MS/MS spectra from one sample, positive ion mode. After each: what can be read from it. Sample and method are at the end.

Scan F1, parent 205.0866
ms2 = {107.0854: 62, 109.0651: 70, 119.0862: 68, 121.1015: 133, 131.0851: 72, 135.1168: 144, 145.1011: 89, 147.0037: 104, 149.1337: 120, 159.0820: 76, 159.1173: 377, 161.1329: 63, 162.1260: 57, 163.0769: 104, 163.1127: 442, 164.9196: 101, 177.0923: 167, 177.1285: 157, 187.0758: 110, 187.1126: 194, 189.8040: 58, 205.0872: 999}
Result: Best ion formula, uncertain: C12H13O3+. This scan alone may not settle the call. It comes off at 16.2 min.

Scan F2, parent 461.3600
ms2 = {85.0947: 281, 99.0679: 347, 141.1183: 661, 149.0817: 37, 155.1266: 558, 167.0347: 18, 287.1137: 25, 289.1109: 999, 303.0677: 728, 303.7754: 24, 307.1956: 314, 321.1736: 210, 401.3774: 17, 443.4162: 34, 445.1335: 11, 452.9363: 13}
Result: Ion formula C29H49O4+; adduct and structure open. This scan alone may not settle the call. Much of the strong signal is not assigned to this ion. It comes off at 16.2 min.

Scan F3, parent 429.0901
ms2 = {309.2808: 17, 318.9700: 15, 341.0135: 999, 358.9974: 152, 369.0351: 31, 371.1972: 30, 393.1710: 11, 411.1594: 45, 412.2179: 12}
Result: Reads as siloxane background ion. This scan alone may not settle the call. It comes off at 16.4 min.

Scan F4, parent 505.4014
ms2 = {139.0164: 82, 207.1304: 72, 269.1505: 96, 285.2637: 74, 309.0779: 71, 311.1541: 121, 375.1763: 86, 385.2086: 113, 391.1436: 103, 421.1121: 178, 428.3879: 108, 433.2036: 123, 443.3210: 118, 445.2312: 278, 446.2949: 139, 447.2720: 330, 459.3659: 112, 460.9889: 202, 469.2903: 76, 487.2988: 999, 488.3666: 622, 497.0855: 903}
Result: Best ion formula, uncertain: C30H53N2O4+. This scan alone may not settle the call. Much of the strong signal is not assigned to this ion. It comes off at 16.4 min.

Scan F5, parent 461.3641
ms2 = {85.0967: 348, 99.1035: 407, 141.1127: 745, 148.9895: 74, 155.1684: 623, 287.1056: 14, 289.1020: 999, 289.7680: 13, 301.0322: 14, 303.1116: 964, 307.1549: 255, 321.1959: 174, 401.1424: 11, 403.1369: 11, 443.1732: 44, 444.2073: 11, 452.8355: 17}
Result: Best ion formula, uncertain: C29H49O4+. This scan alone may not settle the call. Much of the strong signal is not assigned to this ion. It comes off at 16.6 min.

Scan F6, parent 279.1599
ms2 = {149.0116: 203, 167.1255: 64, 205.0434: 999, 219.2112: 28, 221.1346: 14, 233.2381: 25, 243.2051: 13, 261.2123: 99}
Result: Ion formula C16H23O4+; adduct and structure open. This scan alone may not settle the call. Much of the strong signal is not assigned to this ion. It comes off at 16.6 min.

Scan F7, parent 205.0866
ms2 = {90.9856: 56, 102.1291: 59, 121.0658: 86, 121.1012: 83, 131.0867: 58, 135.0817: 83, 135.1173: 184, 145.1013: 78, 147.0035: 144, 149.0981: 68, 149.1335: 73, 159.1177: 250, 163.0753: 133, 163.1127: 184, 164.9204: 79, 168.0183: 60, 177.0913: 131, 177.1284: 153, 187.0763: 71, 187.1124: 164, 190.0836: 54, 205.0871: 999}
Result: Best ion formula, uncertain: C12H13O3+. This scan alone may not settle the call. It comes off at 16.9 min.

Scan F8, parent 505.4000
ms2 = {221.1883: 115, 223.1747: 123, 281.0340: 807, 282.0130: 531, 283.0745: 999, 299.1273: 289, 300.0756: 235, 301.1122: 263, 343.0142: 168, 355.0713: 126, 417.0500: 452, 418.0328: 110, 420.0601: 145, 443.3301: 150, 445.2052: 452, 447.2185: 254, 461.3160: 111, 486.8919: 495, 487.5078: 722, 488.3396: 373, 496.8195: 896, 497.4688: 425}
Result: Best ion formula, uncertain: C30H53N2O4+. This scan alone may not settle the call. Much of the strong signal is not assigned to this ion. It comes off at 17.0 min.

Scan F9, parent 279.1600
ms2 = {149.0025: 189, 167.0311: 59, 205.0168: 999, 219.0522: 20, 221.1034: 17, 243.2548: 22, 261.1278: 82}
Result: Best ion formula, uncertain: C16H23O4+. This scan alone may not settle the call. Much of the strong signal is not assigned to this ion. It comes off at 17.1 min.

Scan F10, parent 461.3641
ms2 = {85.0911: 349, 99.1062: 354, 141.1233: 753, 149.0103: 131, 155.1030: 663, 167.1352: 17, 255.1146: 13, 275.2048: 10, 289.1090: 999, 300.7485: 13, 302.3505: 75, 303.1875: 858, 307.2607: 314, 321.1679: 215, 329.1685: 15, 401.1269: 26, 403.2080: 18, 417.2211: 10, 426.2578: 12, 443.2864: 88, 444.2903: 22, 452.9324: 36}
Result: Best ion formula, uncertain: C29H49O4+. This scan alone may not settle the call. Much of the strong signal is not assigned to this ion. It comes off at 17.1 min.

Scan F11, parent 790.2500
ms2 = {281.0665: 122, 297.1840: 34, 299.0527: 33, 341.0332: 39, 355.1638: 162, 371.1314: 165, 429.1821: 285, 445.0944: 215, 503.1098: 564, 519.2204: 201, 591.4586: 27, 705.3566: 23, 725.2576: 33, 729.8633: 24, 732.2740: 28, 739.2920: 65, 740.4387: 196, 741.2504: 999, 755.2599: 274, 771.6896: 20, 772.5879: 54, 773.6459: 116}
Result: Reads as siloxane background ion. This scan alone may not settle the call. It comes off at 17.1 min.

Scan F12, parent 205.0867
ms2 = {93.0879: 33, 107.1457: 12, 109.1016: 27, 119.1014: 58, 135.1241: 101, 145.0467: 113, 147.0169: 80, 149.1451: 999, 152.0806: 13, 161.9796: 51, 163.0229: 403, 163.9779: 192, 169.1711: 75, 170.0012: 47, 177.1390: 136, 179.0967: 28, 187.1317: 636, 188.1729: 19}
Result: Best ion formula, uncertain: C12H13O3+. This scan alone may not settle the call. Much of the strong signal is not assigned to this ion. It comes off at 17.3 min.

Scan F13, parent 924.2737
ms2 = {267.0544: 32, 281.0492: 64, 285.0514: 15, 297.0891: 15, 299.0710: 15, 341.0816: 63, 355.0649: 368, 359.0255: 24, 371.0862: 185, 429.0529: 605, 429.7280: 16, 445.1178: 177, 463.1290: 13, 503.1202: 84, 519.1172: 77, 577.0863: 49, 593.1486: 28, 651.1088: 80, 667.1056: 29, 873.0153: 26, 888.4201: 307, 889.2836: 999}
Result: Reads as siloxane background ion. This scan alone may not settle the call. It comes off at 17.4 min.

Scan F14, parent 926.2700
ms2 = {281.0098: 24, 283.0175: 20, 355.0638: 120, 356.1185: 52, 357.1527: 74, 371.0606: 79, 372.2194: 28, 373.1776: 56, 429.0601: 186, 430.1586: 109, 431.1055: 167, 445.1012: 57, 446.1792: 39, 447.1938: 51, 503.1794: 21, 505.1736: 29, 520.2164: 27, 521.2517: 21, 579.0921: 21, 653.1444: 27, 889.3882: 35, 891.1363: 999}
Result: Reads as siloxane background ion. This scan alone may not settle the call. It comes off at 17.4 min.

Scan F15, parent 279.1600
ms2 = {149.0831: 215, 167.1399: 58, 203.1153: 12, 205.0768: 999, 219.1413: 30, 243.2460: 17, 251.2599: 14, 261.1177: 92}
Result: Ion formula C16H23O4+; adduct and structure open. This scan alone may not settle the call. Much of the strong signal is not assigned to this ion. It comes off at 17.4 min.

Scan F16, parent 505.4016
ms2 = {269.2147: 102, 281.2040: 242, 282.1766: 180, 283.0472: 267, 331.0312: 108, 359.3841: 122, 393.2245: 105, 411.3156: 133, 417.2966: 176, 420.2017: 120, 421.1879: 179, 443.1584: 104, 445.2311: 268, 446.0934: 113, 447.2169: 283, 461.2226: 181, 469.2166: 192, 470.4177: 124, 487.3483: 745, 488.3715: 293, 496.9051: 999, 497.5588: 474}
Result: Best ion formula, uncertain: C30H53N2O4+. This scan alone may not settle the call. Much of the strong signal is not assigned to this ion. It comes off at 17.5 min.

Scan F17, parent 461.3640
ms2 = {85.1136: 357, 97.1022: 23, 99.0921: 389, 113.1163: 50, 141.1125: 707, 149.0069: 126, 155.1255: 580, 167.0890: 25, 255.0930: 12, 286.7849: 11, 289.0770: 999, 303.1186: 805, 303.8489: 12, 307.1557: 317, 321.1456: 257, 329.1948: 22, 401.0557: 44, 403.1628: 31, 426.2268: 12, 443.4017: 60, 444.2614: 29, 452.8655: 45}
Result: Ion formula C29H49O4+; adduct and structure open. This scan alone may not settle the call. Much of the strong signal is not assigned to this ion. It comes off at 17.5 min.

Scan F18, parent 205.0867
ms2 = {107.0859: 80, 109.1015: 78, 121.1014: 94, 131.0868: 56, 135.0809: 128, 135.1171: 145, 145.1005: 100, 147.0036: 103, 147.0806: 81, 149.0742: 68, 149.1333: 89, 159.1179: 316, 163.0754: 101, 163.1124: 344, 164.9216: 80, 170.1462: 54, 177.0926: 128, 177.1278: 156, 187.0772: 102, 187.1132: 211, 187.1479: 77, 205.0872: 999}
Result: Best ion formula, uncertain: C12H13O3+. This scan alone may not settle the call. It comes off at 17.7 min.

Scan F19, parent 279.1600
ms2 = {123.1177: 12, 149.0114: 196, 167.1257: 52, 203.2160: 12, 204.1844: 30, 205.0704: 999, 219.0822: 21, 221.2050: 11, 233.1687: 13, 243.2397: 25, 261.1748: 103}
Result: Best ion formula, uncertain: C16H23O4+. This scan alone may not settle the call. Much of the strong signal is not assigned to this ion. It comes off at 18.0 min.

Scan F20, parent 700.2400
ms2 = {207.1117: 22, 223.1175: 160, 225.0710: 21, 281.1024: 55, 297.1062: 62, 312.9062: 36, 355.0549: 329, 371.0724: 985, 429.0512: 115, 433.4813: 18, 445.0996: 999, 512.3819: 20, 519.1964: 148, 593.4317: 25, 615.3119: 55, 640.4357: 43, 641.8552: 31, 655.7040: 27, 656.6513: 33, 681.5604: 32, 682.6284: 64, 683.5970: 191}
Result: Reads as siloxane background ion. This scan alone may not settle the call. It comes off at 18.1 min.

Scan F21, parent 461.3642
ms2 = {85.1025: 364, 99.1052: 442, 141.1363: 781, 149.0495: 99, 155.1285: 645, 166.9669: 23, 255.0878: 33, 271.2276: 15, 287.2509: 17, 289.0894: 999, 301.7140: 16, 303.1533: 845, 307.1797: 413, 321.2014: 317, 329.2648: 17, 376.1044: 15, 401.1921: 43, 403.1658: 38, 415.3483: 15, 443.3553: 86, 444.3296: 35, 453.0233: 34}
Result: Ion formula C29H49O4+; adduct and structure open. This scan alone may not settle the call. Much of the strong signal is not assigned to this ion. It comes off at 18.4 min.

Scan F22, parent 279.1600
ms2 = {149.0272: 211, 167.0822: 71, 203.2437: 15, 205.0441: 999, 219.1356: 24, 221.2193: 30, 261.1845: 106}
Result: Best ion formula, uncertain: C16H23O4+. Much of the strong signal is not assigned to this ion. It comes off at 18.5 min.

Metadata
Acquired on: LTQ Velos ETD
Method: lipidomics LC-MS/MS positive mode
Run type: blank
Study: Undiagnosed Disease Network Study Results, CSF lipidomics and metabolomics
